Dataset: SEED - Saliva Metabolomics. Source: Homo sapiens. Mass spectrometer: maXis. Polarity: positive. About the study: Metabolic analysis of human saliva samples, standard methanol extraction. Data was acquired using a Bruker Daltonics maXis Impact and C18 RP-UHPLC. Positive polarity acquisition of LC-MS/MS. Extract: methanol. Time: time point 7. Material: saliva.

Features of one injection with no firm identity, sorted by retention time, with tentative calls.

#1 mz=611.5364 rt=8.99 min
115.0872 25 C5H11N2O+
126.0555 10 C6H8NO2+
138.0550 72 C7H8NO2+
144.0669 10 C6H10NO3+
168.0655 20 C8H10NO3+
252.2684 11 C17H34N+
264.2688 100 C18H34N+
265.2710 15
282.2782 8 C18H36NO+
351.3006 14 C21H39N2O2+
352.2869 10 C21H38NO3+
369.3128 9 C21H41N2O3+
520.5096 15 C34H66NO2+ loss of C2H5NO3
611.5381 8 C36H71N2O5+ (precursor)
Identity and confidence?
Tentative composition C36H71N2O5+. (p = 0.69).
Candidates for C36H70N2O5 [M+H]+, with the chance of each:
- CCCCCCCCCCCCCC(CC(=O)NC(CCCN)C(=O)O)OC(=O)CCCCCCCCCCCC(C)C (in silico), p=0.08
- CC(C)CCCCCCCCCCCC(=O)OC(CCCCCCCCCCC(C)C)CC(=O)NC(CCCN)C(=O)O (in silico), p=0.06
- none of these, p=0.86

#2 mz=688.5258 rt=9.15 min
184.0739 19 C5H15NO4P+
237.2215 4 C16H29O+
239.2388 5 C16H31O+
299.2596 5 C18H35O3+
311.2597 18 C19H35O3+
312.2615 7
313.2697 6
325.2739 27 C20H37O3+
326.2772 4
339.2891 13 C21H39O3+
549.4865 100 C35H65O4+
550.4915 40
551.5018 27 C35H67O4+
552.5056 6
Identity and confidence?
Ion C38H75NO7P+, likely [M+H]+ of C38H74NO7P; structure open. (p = 0.82)

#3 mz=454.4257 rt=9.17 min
93.0704 6 C7H9+
121.1014 14 C9H13+
138.1281 56 C9H16N+
139.1307 11
166.1226 62 C10H16NO+
167.1252 11
184.1346 33 C10H18NO2+
268.3013 20 C18H38N+
270.3148 100 C18H40N+
271.3190 18
408.4196 35 C27H54NO+ loss of CH2O2
409.4213 6
436.4154 24 C28H54NO2+ loss of H2O
437.4167 8
What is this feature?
[M+H]+ of C28H55NO3; a weak lead is 10-(octadecylamino)-10-oxodecanoic acid, CCCCCCCCCCCCCCCCCCNC(=O)CCCCCCCCC(=O)O or something close to it. (p = 0.69).
Candidates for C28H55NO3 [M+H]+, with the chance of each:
- 10-(octadecylamino)-10-oxodecanoic acid, CCCCCCCCCCCCCCCCCCNC(=O)CCCCCCCCC(=O)O, p=0.69
- none of these, p=0.31

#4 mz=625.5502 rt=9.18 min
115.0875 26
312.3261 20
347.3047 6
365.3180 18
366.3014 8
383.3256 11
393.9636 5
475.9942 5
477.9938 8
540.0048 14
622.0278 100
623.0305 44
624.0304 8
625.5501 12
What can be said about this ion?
Composition C37H73N2O5+; not identified further. Much of the strong signal is not assigned to this ion.

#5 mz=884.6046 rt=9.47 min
184.0758 1 C12H10NO+
283.0189 2
286.9914 1
305.9801 3
306.9823 1
341.3054 2 C21H41O3+
347.1033 1
627.5350 4 C39H72NaO4+
628.5427 1
881.5067 1
882.4926 2
884.6063 100 C46H87NNaO13+ (precursor)
What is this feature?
Likely the lipid Hex2Cer 34:1;O2 (C46H87NO13, [M+Na]+). A better scan would help confirm this. (p = 0.76)

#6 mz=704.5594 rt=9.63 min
125.0002 3
184.0734 100 C5H15NO4P+
185.0790 5
339.2934 3
355.0697 5
359.0274 3
563.5394 20 C37H71O3+
564.5409 11
Identity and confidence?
Tentative composition C39H79NO7P+. (p = 0.87)

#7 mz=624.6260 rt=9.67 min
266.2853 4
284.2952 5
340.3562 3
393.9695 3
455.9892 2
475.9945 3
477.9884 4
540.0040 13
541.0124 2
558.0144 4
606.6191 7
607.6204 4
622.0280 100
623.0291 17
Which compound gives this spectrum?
Tentative composition C40H82NO3+. Much of the strong signal is not assigned to this ion.

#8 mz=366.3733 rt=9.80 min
83.0863 89 C6H11+
95.0863 62 C7H11+
97.1020 88 C7H13+
107.0862 41 C8H11+
109.1015 49 C8H13+
111.0805 56 C7H11O+
114.0918 46 C6H12NO+
121.1016 57 C9H13+
128.1072 44 C7H14NO+
135.1169 98 C10H15+
149.1322 62 C11H17+
331.3363 49 C24H43+ loss of H2O + NH3
349.3460 48 C24H45O+ loss of NH3
366.3726 100 C24H48NO+ (precursor)
Annotation?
A weak lead: FA 24:1 amide, C24H47NO, [M+H]+. (p = 0.54)

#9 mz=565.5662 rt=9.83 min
281.2956 19 C18H37N2+
282.2798 100 C18H36NO+
283.2834 22
284.2849 2
299.3064 24 C18H39N2O+
300.3080 5
309.3268 20 C20H41N2+
310.3114 95 C20H40NO+
311.3146 25
312.3178 3
327.3375 24 C20H43N2O+
328.3393 6
565.5648 8 C36H73N2O2+ (precursor)
Identity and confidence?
Likely N-[2-(hexadecanoylamino)ethyl]octadecanamide, CCCCCCCCCCCCCCCCCC(=O)NCCNC(=O)CCCCCCCCCCCCCCC or a close isomer (C36H72N2O2, [M+H]+). (p = 0.73).
Candidates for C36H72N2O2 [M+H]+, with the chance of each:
- N-[2-(hexadecanoylamino)ethyl]octadecanamide, CCCCCCCCCCCCCCCCCC(=O)NCCNC(=O)CCCCCCCCCCCCCCC, p=0.73
- none of these, p=0.27

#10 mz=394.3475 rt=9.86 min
134.0976 11 C9H12N+
184.8899 5
323.2619 3
394.3471 100 C28H44N+ (precursor)
Best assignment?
[M+H]+ of C28H43N; best candidate, uncertain: DODPA, CC(C)(C)CC(C)(C)c1ccc(Nc2ccc(C(C)(C)CC(C)(C)C)cc2)cc1. (p = 0.56).
Candidates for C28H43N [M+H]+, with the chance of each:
- DODPA, CC(C)(C)CC(C)(C)c1ccc(Nc2ccc(C(C)(C)CC(C)(C)C)cc2)cc1, p=0.56
- CCC(C)(C)C(C)(C)c1ccc(Nc2ccc(C(C)(C)C(C)(C)CC)cc2)cc1, p=0.03
- none of these, p=0.41

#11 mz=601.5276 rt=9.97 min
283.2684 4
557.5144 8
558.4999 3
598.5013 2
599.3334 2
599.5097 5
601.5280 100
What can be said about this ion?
Likely inorganic or metal-containing ion. A better scan would help confirm this. (p = 0.78)

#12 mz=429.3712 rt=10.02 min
95.0861 13 C7H11+
149.0965 10 C10H13O+
163.1122 25 C11H15O+
165.0914 100 C10H13O2+
166.0964 9
175.1102 8
177.0897 15 C11H13O2+
179.1051 11
191.1058 23 C12H15O2+
205.1239 13 C13H17O2+
233.1541 10 C15H21O2+
427.2248 8
427.2706 8
429.3760 18 C29H49O2+ (precursor)
What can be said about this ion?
Tentative composition C29H49O2+. (p = 0.58).
Candidates, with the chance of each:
- Cc1c(C)c2c(c(C)c1O)C=CC(C)(CCCC(C)CCCC(C)CCCC(C)C)O2 as [M+H]+, p=0.30
- Tocopherylquinone, CC1=C(C)C(=O)C(CCC(C)(O)CCCC(C)CCCC(C)CCCC(C)C)=C(C)C1=O as [M+H-H2O]+, p=0.07
- none of these, p=0.63

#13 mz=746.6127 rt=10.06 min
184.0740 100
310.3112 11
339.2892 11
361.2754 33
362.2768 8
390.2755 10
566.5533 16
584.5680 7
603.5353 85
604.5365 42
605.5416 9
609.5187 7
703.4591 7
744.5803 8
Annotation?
Mass differences fit C6H12O6 to 566.5533. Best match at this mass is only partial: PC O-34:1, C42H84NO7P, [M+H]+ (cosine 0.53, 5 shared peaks).

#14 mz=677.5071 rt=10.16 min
266.2834 5 C18H36N+
284.2954 10 C18H38NO+
285.2425 5 C17H33O3+
311.2577 14
325.2733 7
435.2841 9 C22H40N2NaO5+
436.2871 5
537.4841 4
590.4757 12
591.4632 6
660.6573 8
661.6605 8
662.6778 8
677.5074 100 C37H70N2NaO7+ (precursor)
What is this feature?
Ion C37H70N2NaO7+, likely [M+Na]+ of C37H70N2O7; structure open. Class: Carboxylic acids and derivatives. A better scan would help confirm this. (p = 0.93).
Candidates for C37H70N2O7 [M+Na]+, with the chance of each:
- CC(C)CCCCCCCCCCCC(=O)OC(CCCCCCCCCCCC(C)C)CC(=O)NCC(=O)NC(CO)C(=O)O, p=0.43
- NAGlySer 15:0/17:0, CCCCCCCCCCCCCCC(=O)OC(CCCCCCCC)CCCCCCCC(=O)NCC(=O)NC(CO)C(=O)O, p=0.06
- CCCC(C)CCCCCCCCCC(CC(=O)NCC(=O)NC(CO)C(=O)O)OC(=O)CCCCCCCCCCCC(C)C, p=0.04
- none of these, p=0.47

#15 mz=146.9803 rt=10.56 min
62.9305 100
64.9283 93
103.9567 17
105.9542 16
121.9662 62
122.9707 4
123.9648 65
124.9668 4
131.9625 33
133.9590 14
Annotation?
Likely inorganic or metal-containing ion. (p = 0.80)

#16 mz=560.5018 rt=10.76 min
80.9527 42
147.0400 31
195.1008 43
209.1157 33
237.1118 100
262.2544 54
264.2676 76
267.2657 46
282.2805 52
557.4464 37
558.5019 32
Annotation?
Composition C34H67NNaO3+; not identified further. Another ion of the same compound would help confirm this.

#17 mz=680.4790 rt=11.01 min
439.2036 24 C26H32O4P+
440.2053 6
495.2657 97 C30H40O4P+
496.2696 37
497.2720 9
551.3282 100 C34H48O4P+
552.3312 45
553.3333 7
607.3907 83 C38H56O4P+ loss of C4H11N
608.3952 40
609.3962 7
663.4525 59 C42H64O4P+ loss of NH3
664.4561 27
665.4586 7
Annotation?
Tentative composition C42H67NO4P+. (p = 0.86)

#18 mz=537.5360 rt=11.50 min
281.2962 16 C18H37N2+
282.2798 100 C18H36NO+
283.2829 22
299.3060 20 C18H39N2O+
300.3090 4
537.5339 3 C34H69N2O2+ (precursor)
What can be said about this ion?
[M+H]+ of C34H68N2O2; a weak lead is N-[2-(hexadecanoylamino)ethyl]hexadecanamide, CCCCCCCCCCCCCCCC(=O)NCCNC(=O)CCCCCCCCCCCCCCC or something close to it. Class: Fatty Acyls. (p = 0.68).
Candidates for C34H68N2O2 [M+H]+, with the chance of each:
- N-[2-(hexadecanoylamino)ethyl]hexadecanamide, CCCCCCCCCCCCCCCC(=O)NCCNC(=O)CCCCCCCCCCCCCCC, p=0.68
- none of these, p=0.32

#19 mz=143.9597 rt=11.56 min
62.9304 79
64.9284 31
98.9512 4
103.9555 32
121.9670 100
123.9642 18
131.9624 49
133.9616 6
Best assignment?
Likely inorganic or metal-containing ion. (p = 0.80)

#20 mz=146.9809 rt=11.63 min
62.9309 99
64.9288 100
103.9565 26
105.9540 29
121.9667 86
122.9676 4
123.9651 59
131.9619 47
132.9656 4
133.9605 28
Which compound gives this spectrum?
Likely inorganic or metal-containing ion. (p = 0.80)

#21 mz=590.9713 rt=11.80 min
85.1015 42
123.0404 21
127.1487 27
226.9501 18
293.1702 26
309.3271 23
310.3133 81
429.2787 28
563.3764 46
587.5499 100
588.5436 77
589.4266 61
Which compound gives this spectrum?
Fragments with one fitting formula: 127.1487 C9H19+, 85.1015 C6H13+.

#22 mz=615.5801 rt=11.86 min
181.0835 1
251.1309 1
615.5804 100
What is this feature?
Composition C38H76N2NaO2+; not identified further. Another ion of the same compound would help confirm this.

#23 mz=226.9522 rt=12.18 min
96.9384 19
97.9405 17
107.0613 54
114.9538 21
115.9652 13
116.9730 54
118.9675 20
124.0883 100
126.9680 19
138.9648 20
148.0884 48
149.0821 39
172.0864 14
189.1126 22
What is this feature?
Likely inorganic or metal-containing ion. A better scan would help confirm this. (p = 0.78)

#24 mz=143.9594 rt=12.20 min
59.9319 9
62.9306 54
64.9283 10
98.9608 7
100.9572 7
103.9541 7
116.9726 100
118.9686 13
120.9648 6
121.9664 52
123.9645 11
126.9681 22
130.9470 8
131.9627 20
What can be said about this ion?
Likely inorganic or metal-containing ion. (p = 0.80)

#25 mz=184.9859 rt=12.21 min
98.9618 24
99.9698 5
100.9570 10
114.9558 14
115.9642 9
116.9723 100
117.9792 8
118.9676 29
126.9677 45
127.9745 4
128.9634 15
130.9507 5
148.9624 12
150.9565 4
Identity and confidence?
Likely inorganic or metal-containing ion. (p = 0.80)

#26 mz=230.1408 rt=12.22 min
100.9566 9
107.0607 32 C6H7N2+
116.9522 23
117.9597 18
118.9671 58
119.9731 11
120.9653 10
124.0875 71 C6H10N3+
128.9630 31
148.0876 25 C8H10N3+ loss of C4H6N2
149.0832 20 C7H9N4+ loss of C5H7N
172.0862 10 C10H10N3+ loss of C2H6N2
189.1141 14 C10H13N4+ loss of C2H3N
230.1400 100 C12H16N5+ (precursor)
What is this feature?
Tentative composition C12H16N5+. (p = 0.82)
